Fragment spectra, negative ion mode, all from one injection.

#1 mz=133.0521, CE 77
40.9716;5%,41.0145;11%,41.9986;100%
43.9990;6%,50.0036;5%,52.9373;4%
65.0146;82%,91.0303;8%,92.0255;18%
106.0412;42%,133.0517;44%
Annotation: Assigned ions: 106.0412 C5H4N3-, 92.0255 C4H2N3-, 91.0303 C5H3N2-, 65.0146 C3HN2-. Composition C6H5N4-; not identified further. The spectrum may be mixed. Retention time: 1.6 min.

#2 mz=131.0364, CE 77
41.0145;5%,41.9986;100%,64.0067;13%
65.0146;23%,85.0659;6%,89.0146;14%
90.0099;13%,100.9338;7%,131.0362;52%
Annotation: Fragment formulas: 90.0099 C4N3-, 65.0146 C3HN2-. Tentative composition C6H3N4-. The spectrum may be mixed. Retention time: 1.6 min.

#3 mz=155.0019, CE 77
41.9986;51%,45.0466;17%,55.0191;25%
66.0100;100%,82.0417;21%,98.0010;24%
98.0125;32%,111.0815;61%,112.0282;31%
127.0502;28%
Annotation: Tentative composition C3H7O5S-. A better scan would help confirm this. Some main peaks are unassigned, so the spectrum may be mixed. Retention time: 1.6 min.

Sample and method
Organism: Escherichia coli
Acquired on: Thermo Orbitrap Exploris 240
Run details: strain: clinical isolate; dose: 4x MIC; time: 0 h; material: bacterial cell pellet
Dataset: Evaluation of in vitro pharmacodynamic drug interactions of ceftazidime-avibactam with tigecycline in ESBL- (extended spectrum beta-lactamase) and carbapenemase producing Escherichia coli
